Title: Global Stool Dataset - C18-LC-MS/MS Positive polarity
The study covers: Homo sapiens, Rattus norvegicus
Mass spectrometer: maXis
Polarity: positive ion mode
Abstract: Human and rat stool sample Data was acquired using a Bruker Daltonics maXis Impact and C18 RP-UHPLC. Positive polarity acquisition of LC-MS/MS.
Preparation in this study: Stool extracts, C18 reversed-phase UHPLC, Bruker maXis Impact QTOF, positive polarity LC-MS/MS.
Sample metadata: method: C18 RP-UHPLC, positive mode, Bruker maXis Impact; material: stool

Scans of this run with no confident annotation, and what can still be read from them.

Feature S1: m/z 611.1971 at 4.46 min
129.054 / 3; 153.018 / 18 [C7H5O4+]; 177.054 / 11 [C10H9O3+]; 179.033 / 4; 195.028 / 7 [C9H7O5+]; 219.028 / 3; 245.044 / 2; 263.054 / 4 [C13H11O6+]; 303.087 / 100 [C16H15O6+]; 304.089 / 15; 305.091 / 2
Call: [M+H]+ of C28H34O15; a weak lead is Hesperidin, COc1ccc(C2CC(=O)c3c(O)cc(OC4OC(COC5OC(C)C(O)C(O)C5O)C(O)C(O)C4O)cc3O2)cc1O or something close to it. Class: Flavonoids.
Possible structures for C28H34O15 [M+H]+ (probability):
- Hesperidin, COc1ccc(C2CC(=O)c3c(O)cc(OC4OC(COC5OC(C)C(O)C(O)C5O)C(O)C(O)C4O)cc3O2)cc1O 52%
- Neohesperidin, COc1ccc(C2CC(=O)c3c(O)cc(OC4OC(CO)C(O)C(O)C4OC4OC(C)C(O)C(O)C4O)cc3O2)cc1O 15%
- none of these 33%

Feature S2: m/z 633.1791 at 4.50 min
153.019 / 13; 177.055 / 6 [C10H9O3+]; 201.005 / 7; 227.102 / 8; 303.085 / 26 [C16H15O6+]; 304.087 / 5; 325.071 / 4; 331.060 / 4 [C20H11O5+]; 331.099 / 14; 359.042 / 4; 360.040 / 5; 377.050 / 8 [C17H13O10+]; 483.110 / 11; 487.116 / 5 [C22H24NaO11+]; 503.091 / 8; 530.282 / 8; 530.780 / 5; 633.179 / 100 [C28H34NaO15+ precursor]
Call: Best ion formula, uncertain: C28H34NaO15+.
Possible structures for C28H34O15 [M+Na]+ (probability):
- Hesperidin, COc1ccc(C2CC(=O)c3c(O)cc(OC4OC(COC5OC(C)C(O)C(O)C5O)C(O)C(O)C4O)cc3O2)cc1O 7%
- COc1ccc(C=CC(=O)c2c(O)cc(OC3OC(CO)C(O)C(O)C3OC3OC(C)C(O)C(O)C3O)cc2O)cc1O 5%
- COc1ccc(C2CC(=O)c3c(O)cc(OC4OC(C(O)C5OC(C)C(O)C(O)C5O)C(O)C(O)C4O)cc3O2)cc1O 4%
- Clematin, COc1cc(C2CC(=O)c3c(O)cc(OC4OC(COC5OC(C)C(O)C(O)C5O)C(O)C(O)C4O)cc3O2)ccc1O 4%
- COc1cc(O)cc(C2CC(=O)c3c(O)cc(OC4OC(CO)C(O)C(O)C4OC4OC(C)C(O)C(O)C4O)cc3O2)c1 4%
- none of these 76%

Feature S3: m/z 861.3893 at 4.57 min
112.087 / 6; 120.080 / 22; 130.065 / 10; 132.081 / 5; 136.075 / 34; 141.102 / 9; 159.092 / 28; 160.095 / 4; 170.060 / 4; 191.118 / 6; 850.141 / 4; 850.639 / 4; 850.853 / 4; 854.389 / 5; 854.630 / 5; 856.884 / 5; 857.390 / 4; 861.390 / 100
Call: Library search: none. No formula scored well. By mass alone: 141.102 C7H13N2O+, 132.081 C9H10N+, 130.065 C9H8N+, 120.080 C8H10N+.

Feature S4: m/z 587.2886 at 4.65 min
118.066 / 27; 120.081 / 100 [C8H10N+]; 129.094 / 20; 146.058 / 33 [C7H6N4+•]; 164.063 / 26; 187.105 / 22; 188.143 / 50 [C13H18N+]; 203.130 / 21; 215.139 / 22 [C10H19N2O3+]; 229.150 / 22; 232.155 / 21 [C14H20N2O+•]; 299.137 / 23 [C17H19N2O3+]; 311.150 / 29; 355.127 / 29 [C19H19N2O5+]; 417.183 / 32 [C30H25O2+]; 458.198 / 26 [C31H26N2O2+•]; 498.250 / 25 [C31H34N2O4+•]; 502.195 / 41 [C28H28N3O6+ (loss of C5H11N)]
Call: Best ion formula, uncertain: C33H39N4O6+. This scan alone may not settle the call.

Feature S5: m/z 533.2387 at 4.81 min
133.064 / 15 [C9H9O+]; 161.059 / 100 [C10H9O2+]; 162.063 / 16; 175.076 / 23 [C11H11O2+]; 185.095 / 15 [C13H13O+]; 187.076 / 16 [C12H11O2+]; 197.095 / 18 [C14H13O+]; 199.112 / 19 [C14H15O+]; 205.049 / 16 [C11H9O4+]; 215.105 / 16 [C14H15O2+]; 225.090 / 19 [C15H13O2+]; 227.105 / 20 [C15H15O2+]; 243.102 / 20 [C15H15O3+]; 321.184 / 16 [C22H25O2+]; 349.176 / 19; 367.190 / 18 [C23H27O4+]; 369.202 / 23 [C23H29O4+]; 409.200 / 16 [C25H29O5+]
Call: [M+H]+ of C28H36O10; a weak lead is Nomilinic acid, CC(=O)OC(CC(=O)O)C1(C)C(C(C)(C)O)CC(=O)C2(C)C1CCC1(C)C(c3ccoc3)OC(=O)C3OC312 or something close to it.
Possible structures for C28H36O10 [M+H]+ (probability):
- Nomilinic acid, CC(=O)OC(CC(=O)O)C1(C)C(C(C)(C)O)CC(=O)C2(C)C1CCC1(C)C(c3ccoc3)OC(=O)C3OC312 29%
- CC(=O)OC(C)(C)C1C(=O)CC2(C)C(CCC3(C)C(c4ccoc4)OC(=O)C4OC432)C1(C)C(O)CC(=O)O 6%
- CC(=O)OC1CC2C(C)(C)OC(=O)CC(O)C2(C)C2C(O)CC3(C)C(c4ccoc4)OC(=O)C4OC43C12C 5%
- none of these 60%

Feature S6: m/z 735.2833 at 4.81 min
203.051 / 59 [C6H12NaO6+]; 433.187 / 14 [C16H33O13+]; 450.161 / 14 [C24H27NaO7+•]; 451.207 / 50; 459.194 / 15; 467.170 / 21 [C17H32NaO13+]; 485.183 / 17; 495.197 / 39 [C26H32NaO8+]; 496.204 / 13 [C26H33NaO8+•]; 503.196 / 22; 504.194 / 13; 511.229 / 76; 512.235 / 26; 555.219 / 71 [C28H36NaO10+]; 556.221 / 29; 691.304 / 32; 693.303 / 13; 735.280 / 100 [C34H48NaO16+ precursor]
Call: Best ion formula, uncertain: C34H48NaO16+.
Possible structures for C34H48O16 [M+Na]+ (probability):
- Nomilinic acid glycoside, CC(=O)OC(CC(=O)O)C1(C)C(C(C)(C)O)CC(=O)C2(C)C1CCC(C)(C(OC1OC(CO)C(O)C(O)C1O)c1ccoc1)C21OC1C(=O)O 20%
- CC(=O)OC(CC(=O)O)C1(C)C(C(C)(C)O)CC(=O)C2(C)C1CCC(C)(C(OC1OC(CO)C(O)C(O)C1O)c1ccco1)C21OC1C(=O)O 4%
- none of these 76%

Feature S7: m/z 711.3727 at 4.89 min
120.081 / 28 [C8H10N+]; 173.096 / 11 [C12H13O+]; 185.162 / 17; 186.172 / 11 [C8H20N5+]; 191.114 / 11; 215.139 / 13 [C10H19N2O3+]; 217.116 / 100; 218.123 / 12; 233.160 / 46 [C9H21N4O3+]; 261.159 / 33 [C15H21N2O2+]; 262.159 / 14 [C19H20N+]; 328.185 / 10 [C15H26N3O5+]; 330.180 / 29 [C18H24N3O3+]; 331.186 / 13; 406.165 / 19 [C24H24NO5+]; 449.247 / 11; 477.261 / 11; 478.241 / 15
Call: Ion C36H51N6O9+, likely [M+H]+ of C36H50N6O9; structure open. Class: Polypeptides. This scan alone may not settle the call.

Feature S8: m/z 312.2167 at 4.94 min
107.088 / 7; 121.098 / 7; 122.107 / 7; 123.116 / 100 [C9H15+]; 124.121 / 16; 133.102 / 6; 133.121 / 6; 144.100 / 33; 149.103 / 5; 151.112 / 26 [C10H15O+]; 152.116 / 9; 156.080 / 9 [C11H10N+]; 173.060 / 5; 253.141 / 49 [C14H21O4+ (loss of C3H9N)]; 254.146 / 10; 265.251 / 7; 306.119 / 5; 312.216 / 77 [C17H30NO4+ precursor]
Call: Composition C17H30NO4+; not identified further. This scan alone may not settle the call.

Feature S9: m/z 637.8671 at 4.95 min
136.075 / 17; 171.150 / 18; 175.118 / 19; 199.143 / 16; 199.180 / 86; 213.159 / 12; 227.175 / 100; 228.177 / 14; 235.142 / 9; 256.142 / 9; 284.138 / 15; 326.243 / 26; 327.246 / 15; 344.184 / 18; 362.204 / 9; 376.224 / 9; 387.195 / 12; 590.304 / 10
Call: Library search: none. No formula scored well. By mass alone: 171.150 C9H19N2O+.

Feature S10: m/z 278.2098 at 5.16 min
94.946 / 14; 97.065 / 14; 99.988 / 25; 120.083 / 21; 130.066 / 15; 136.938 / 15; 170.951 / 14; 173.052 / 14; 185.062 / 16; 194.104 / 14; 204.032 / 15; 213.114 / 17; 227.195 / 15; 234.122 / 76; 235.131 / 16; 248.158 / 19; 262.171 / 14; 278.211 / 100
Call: Best ion formula, uncertain: C17H28NO2+. This scan alone may not settle the call. Some main peaks are unassigned, so the spectrum may be mixed.

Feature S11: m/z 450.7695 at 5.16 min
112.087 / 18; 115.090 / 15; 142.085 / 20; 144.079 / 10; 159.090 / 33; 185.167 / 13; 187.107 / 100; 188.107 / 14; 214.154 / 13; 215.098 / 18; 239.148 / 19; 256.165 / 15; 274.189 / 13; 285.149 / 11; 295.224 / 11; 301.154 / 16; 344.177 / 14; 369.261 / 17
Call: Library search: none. No formula scored well.

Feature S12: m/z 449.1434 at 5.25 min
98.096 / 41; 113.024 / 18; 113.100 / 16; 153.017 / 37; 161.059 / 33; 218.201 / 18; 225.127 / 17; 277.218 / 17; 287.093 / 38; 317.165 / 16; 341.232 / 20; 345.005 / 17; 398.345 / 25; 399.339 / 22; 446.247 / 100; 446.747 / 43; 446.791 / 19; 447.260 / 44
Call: Best ion formula, uncertain: C22H25O10+. Some main peaks are unassigned, so the spectrum may be mixed.

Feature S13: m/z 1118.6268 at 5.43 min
199.139 / 11; 248.127 / 13 [C14H18NO3+]; 256.137 / 13; 284.133 / 26; 326.240 / 23; 376.226 / 11; 390.248 / 10; 425.310 / 16; 426.313 / 14; 476.289 / 11; 489.298 / 10; 531.254 / 100; 532.261 / 43; 588.369 / 11; 694.322 / 21; 695.325 / 12; 793.377 / 13; 1118.618 / 26 [C56H84N11O13+ precursor]
Call: Best ion formula, uncertain: C56H84N11O13+.
Possible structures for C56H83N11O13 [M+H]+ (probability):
- CC(C)CC(N)C(=O)NC(CC(C)C)C(=O)NC(C(=O)NC(C(=O)NC(Cc1ccc(O)cc1)C(=O)N1CCCC1C(=O)NC(Cc1c[nH]c2ccccc12)C(=O)NC(C(=O)NC(CCC(N)=O)C(=O)O)C(C)O)C(C)C)C(C)C (in silico) 13%
- none of these 87%

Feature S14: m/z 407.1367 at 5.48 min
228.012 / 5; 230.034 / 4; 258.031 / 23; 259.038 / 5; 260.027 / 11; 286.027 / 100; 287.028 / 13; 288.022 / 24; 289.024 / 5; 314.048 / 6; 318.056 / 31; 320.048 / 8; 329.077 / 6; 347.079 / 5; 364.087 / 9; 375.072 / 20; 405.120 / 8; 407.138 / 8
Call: Likely Amlodipine metabolite M9, CCOC(=O)c1c(COCCN)nc(C)c(C(=O)OC)c1-c1ccccc1Cl (C20H23ClN2O5, [M+H]+). Some main peaks are unassigned, so the spectrum may be mixed.

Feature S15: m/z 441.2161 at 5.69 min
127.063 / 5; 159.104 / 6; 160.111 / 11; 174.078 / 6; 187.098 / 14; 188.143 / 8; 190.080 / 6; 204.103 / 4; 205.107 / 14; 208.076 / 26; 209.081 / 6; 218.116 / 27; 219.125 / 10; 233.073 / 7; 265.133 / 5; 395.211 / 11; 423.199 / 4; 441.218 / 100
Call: Ion C28H29N2O3+, likely [M+H]+ of C28H28N2O3; structure open.

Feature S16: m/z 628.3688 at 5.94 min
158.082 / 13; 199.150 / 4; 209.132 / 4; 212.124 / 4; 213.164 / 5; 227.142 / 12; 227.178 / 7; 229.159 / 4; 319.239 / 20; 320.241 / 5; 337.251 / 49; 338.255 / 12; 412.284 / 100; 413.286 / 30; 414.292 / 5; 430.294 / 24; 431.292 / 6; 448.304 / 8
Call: Ion C32H54NO11+, likely [M+H]+ of C32H53NO11; structure open.

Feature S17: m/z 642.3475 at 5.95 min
158.082 / 8; 199.148 / 8 [C15H19+]; 209.130 / 9; 211.145 / 8; 213.163 / 6 [C16H21+]; 227.142 / 19 [C16H19O+]; 227.174 / 6; 228.142 / 6; 241.195 / 6 [C18H25+]; 319.240 / 19 [C24H31+]; 337.251 / 53 [C24H33O+]; 338.254 / 19; 412.283 / 100 [C26H38NO3+]; 413.286 / 28; 430.290 / 23; 431.301 / 9 [C23H43O7+]; 469.246 / 46; 470.256 / 9 [C20H40NO11+]
Call: [M+H]+ of C32H51NO12; a weak lead is CC(CCC(=O)NCC(=O)O)C1CCC2C3C(O)CC4CC(OC5OC(C(=O)O)C(O)C(O)C5O)CCC4(C)C3CC(O)C12C or something close to it. Class: Steroids and steroid derivatives.
Possible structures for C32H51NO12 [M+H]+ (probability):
- CC(CCC(=O)NCC(=O)O)C1CCC2C3C(O)CC4CC(OC5OC(C(=O)O)C(O)C(O)C5O)CCC4(C)C3CC(O)C12C 41%
- CC(CCC(=O)NCC(=O)O)C1CCC2C3C(O)CC4CC(O)CCC4(C)C3CC(OC3OC(C(=O)O)C(O)C(O)C3O)C12C (in silico) 4%
- CC(CCC(=O)NCC(=O)O)C1CCC2C3CCC4CC(OC5OC(C(=O)O)C(O)C(O)C5O)CC(O)C4(C)C3CC(O)C12C 4%
- none of these 51%

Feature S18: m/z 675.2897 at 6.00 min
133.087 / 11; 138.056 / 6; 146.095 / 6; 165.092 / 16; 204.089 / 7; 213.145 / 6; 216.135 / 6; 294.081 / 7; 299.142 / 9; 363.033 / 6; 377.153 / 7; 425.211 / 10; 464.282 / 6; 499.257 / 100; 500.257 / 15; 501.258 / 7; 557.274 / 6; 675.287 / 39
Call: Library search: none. No formula scored well. Precursor loses C6H8O6 to 499.257. By mass alone: 146.095 C10H12N+.

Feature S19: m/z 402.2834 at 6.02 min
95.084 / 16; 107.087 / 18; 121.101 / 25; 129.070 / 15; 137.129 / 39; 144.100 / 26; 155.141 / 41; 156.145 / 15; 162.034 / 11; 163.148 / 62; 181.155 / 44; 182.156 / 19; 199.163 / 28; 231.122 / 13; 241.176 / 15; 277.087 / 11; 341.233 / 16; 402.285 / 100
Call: Composition C21H40NO6+; not identified further. This scan alone may not settle the call. Some main peaks are unassigned, so the spectrum may be mixed.

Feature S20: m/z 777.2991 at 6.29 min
136.076 / 6 [C8H10NO+]; 156.048 / 5; 208.086 / 5 [C13H10N3+]; 263.183 / 5; 267.132 / 5 [C13H19N2O4+]; 283.141 / 5; 284.134 / 5 [C10H22NO8+]; 285.124 / 18 [C16H17N2O3+]; 299.138 / 100 [C17H19N2O3+]; 300.143 / 26; 301.147 / 6; 301.188 / 5; 303.134 / 11 [C16H19N2O4+]; 346.077 / 5 [C13H16NO10+]; 414.299 / 5; 475.170 / 38 [C23H27N2O9+]; 476.167 / 18; 477.180 / 6
Call: Best ion formula, uncertain: C39H45N4O13+. This scan alone may not settle the call.

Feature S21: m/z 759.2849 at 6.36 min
133.087 / 10; 155.093 / 8; 166.085 / 11 [C9H12NO2+]; 177.110 / 11; 297.122 / 52 [C17H17N2O3+]; 298.128 / 18; 299.131 / 10; 339.135 / 8; 473.156 / 24; 504.252 / 8; 523.239 / 13; 583.257 / 50; 584.257 / 38 [C30H38N3O9+]; 585.266 / 9; 625.265 / 13; 741.280 / 19; 742.284 / 18 [C39H42N4O11+•]; 759.287 / 100 [C39H43N4O12+ precursor]
Call: Ion C39H43N4O12+, likely [M+H]+ of C39H42N4O12; structure open. Class: Tetrapyrroles and derivatives.

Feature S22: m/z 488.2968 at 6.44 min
102.068 / 3; 146.066 / 3; 152.057 / 3; 158.083 / 4; 198.114 / 3; 199.142 / 3; 239.164 / 3 [C14H23O3+]; 319.241 / 4 [C24H31+]; 337.251 / 7 [C24H33O+]; 338.256 / 4 [C22H35NaO+•]; 412.283 / 9; 413.263 / 11 [C24H38NaO4+ (loss of C2H5NO2)]; 414.274 / 3; 468.223 / 3; 470.288 / 9 [C26H41NNaO5+ (loss of H2O)]; 471.289 / 4; 486.253 / 5; 488.297 / 100 [C26H43NNaO6+ precursor]
Call: Likely glycocholic acid, CC(CCC(=O)NCC(=O)O)C1CCC2C3C(O)CC4CC(O)CCC4(C)C3CC(O)C12C or a close isomer (C26H43NO6, [M+Na]+). Class: Steroids and steroid derivatives.

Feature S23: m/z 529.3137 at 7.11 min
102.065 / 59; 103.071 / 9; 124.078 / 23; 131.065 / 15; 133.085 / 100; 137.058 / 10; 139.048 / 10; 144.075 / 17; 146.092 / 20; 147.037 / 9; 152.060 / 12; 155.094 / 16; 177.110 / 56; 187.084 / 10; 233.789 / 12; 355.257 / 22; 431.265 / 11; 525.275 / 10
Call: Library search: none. No formula scored well. By mass alone: 146.092 C5H12N3O2+, 144.075 C5H10N3O2+, 102.065 C3H8N3O+.

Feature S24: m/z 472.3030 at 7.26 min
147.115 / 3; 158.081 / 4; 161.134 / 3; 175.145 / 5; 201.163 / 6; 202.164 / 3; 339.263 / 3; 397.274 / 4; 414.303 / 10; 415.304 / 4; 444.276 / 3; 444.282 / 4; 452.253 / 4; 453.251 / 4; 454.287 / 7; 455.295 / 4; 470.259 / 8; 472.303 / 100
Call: Composition C26H43NNaO5+; not identified further.

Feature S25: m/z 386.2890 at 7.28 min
52.041 / 5; 95.086 / 33 [C7H11+]; 109.101 / 51 [C8H13+]; 110.106 / 7; 121.101 / 6 [C9H13+]; 123.119 / 8; 124.120 / 5; 144.101 / 38 [C7H14NO2+]; 145.045 / 5; 159.104 / 6; 165.162 / 33; 180.029 / 5; 183.174 / 62 [C12H23O+]; 189.158 / 5; 201.106 / 5; 263.198 / 5; 327.212 / 13; 386.288 / 100 [C21H40NO5+ precursor]
Call: Ion C21H40NO5+, likely [M+H]+ of C21H39NO5; structure open.
